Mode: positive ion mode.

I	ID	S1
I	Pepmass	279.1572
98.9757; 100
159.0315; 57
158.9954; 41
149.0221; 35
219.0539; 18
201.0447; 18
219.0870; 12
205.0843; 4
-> Probably not a sample metabolite as such: calcium adduct ion, CaC10H27N2O4+. Estimated probability 0.73. Retention 692 s.

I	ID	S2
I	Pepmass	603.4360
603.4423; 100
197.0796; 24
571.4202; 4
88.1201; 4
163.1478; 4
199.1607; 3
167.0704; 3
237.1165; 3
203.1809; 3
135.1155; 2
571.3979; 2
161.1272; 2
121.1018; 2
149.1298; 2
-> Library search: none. Formula: undetermined. Small ions: 163.1478 C12H19+, 121.1018 C9H13+. Retention 603 s.

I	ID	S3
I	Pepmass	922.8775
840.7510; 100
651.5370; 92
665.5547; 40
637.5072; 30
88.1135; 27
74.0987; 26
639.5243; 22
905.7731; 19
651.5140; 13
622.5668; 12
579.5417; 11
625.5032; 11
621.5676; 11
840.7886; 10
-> Best ion formula, uncertain: C58H116NO6+. This scan alone may not settle the call. Retention 653 s.

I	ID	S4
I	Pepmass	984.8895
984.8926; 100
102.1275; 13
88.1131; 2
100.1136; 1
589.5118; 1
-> Best ion formula, uncertain: C63H118NO6+. Class: Glycerolipids. Estimated probability 0.85. Retention 633 s.

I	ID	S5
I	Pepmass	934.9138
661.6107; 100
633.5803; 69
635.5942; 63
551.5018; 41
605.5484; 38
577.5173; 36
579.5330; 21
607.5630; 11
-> Best ion formula, uncertain: C60H120NO5+. Retention 676 s.

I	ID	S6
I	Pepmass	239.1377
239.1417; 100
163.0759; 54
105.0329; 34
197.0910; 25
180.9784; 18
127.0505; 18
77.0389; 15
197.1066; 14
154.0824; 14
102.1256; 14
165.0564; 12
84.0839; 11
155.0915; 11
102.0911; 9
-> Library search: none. Formula candidates: C12H19N2O3+, score 0.10. Precursor loses C3H6 to 197.0910. Small ions: 77.0389 C6H5+. Retention 672 s.

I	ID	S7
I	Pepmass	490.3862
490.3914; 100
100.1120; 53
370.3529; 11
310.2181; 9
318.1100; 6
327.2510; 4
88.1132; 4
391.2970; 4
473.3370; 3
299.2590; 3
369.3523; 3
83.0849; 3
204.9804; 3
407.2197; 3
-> Ion C30H52NO4+, likely [M+H]+ of C30H51NO4; structure open. Class: Steroids and steroid derivatives. This scan alone may not settle the call. Estimated probability 0.71. Retention 670 s.

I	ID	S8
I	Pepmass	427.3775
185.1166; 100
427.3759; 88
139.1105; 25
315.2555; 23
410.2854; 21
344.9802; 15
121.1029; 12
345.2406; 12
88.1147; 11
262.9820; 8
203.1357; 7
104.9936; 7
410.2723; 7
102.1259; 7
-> Best ion formula, uncertain: C26H51O4+. The call may need more than this one scan. Estimated probability 0.63. Retention 823 s.

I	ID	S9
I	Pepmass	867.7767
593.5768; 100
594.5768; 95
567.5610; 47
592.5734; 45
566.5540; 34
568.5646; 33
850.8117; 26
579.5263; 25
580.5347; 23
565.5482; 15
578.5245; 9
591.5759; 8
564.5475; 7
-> The ion is C55H104NaO5+. Another ion of the same compound would help confirm this. Retention 673 s.

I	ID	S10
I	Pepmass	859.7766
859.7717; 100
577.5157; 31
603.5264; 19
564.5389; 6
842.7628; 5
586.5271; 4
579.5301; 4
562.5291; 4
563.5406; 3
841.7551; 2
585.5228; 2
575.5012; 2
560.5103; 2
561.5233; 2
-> The ion is C55H103O6+. This scan alone may not settle the call. Retention 639 s.

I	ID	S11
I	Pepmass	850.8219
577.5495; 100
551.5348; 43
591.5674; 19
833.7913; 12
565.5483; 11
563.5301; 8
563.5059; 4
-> The ion is C54H108NO5+. Retention 667 s.

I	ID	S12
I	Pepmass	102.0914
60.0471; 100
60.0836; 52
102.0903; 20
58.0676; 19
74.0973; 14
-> Best ion formula, uncertain: C5H12NO+. Retention 786 s.

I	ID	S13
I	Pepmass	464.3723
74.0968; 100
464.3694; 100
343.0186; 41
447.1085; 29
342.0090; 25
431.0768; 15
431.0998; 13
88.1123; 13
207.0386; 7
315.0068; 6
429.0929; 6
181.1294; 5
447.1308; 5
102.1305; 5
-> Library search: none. Formula: undetermined. Small ions: 88.1123 C5H14N+, 74.0968 C4H12N+. Retention 688 s.

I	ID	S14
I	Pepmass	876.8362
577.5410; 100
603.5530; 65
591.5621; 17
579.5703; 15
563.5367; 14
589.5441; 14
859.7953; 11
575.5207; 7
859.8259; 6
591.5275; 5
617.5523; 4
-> Best ion formula, uncertain: C56H110NO5+. Estimated probability 0.81. Retention 667 s.

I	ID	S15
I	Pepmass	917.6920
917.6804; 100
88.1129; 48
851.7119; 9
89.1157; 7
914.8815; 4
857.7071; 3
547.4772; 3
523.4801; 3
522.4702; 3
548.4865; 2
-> Best ion formula, uncertain: C57H98KO6+. Another ion of the same compound would help confirm this. Retention 609 s.

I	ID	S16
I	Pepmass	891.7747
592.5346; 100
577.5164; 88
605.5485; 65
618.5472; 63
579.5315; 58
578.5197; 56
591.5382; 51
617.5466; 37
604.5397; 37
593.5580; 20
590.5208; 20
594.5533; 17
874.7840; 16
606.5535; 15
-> The ion is C57H104NaO5+. Another ion of the same compound would help confirm this. Retention 650 s.

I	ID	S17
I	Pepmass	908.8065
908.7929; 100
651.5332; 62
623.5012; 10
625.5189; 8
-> Best ion formula, uncertain: C59H106NO5+. Another ion of the same compound would help confirm this. Estimated probability 0.87. Retention 647 s.

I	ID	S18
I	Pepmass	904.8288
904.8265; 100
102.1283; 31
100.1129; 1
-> Best ion formula, uncertain: C57H110NO6+. Estimated probability 0.72. Retention 612 s.

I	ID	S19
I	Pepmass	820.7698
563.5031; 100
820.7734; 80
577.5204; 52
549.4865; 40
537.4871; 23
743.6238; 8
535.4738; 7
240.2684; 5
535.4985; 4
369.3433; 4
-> Best ion formula, uncertain: C52H102NO5+. Retention 649 s.

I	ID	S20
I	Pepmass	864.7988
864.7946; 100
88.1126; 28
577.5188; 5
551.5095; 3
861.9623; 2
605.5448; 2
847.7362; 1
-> Best ion formula, uncertain: C54H106NO6+. This scan alone may not settle the call. Estimated probability 0.78. Retention 609 s.

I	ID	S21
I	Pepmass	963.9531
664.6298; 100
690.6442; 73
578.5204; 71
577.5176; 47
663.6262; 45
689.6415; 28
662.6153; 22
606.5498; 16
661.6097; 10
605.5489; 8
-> Best ion formula, uncertain: C62H124NO5+. The selected precursor is its M+1 isotope peak. Retention 697 s.

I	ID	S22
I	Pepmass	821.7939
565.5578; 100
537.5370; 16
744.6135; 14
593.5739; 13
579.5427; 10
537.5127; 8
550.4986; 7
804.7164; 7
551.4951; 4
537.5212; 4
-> Best ion formula, uncertain: C53H105O5+. Retention 675 s.

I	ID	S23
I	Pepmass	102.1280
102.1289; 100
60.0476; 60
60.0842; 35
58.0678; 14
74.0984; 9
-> Best ion formula, uncertain: C6H16N+. Retention 671 s.

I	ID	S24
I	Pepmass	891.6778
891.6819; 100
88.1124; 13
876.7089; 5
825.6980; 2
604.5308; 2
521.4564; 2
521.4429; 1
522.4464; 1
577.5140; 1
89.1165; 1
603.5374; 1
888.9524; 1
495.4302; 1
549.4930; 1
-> Best ion formula, uncertain: C55H96KO6+. Another ion of the same compound would help confirm this. Retention 606 s.

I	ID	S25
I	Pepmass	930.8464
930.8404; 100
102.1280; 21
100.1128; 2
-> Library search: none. Formula: undetermined. Small ions: 102.1280 C6H16N+, 100.1128 C6H14N+. Retention 614 s.

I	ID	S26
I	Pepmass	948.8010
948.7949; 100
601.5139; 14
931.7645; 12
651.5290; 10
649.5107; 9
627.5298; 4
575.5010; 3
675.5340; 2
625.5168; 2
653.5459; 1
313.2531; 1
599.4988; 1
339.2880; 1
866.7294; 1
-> The ion is C61H106NO6+. Retention 618 s.

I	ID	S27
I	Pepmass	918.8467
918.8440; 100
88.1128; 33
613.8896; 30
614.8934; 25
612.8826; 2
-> Best ion formula, uncertain: C58H112NO6+. Retention 625 s.

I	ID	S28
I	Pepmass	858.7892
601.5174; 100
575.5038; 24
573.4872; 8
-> Best ion formula, uncertain: C55H104NO5+. Retention 647 s.

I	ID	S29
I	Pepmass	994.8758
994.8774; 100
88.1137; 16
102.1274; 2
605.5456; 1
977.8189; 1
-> Best ion formula, uncertain: C64H116NO6+. This scan alone may not settle the call. Retention 628 s.

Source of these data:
Organism: Homo sapiens
Material: plasma
Project: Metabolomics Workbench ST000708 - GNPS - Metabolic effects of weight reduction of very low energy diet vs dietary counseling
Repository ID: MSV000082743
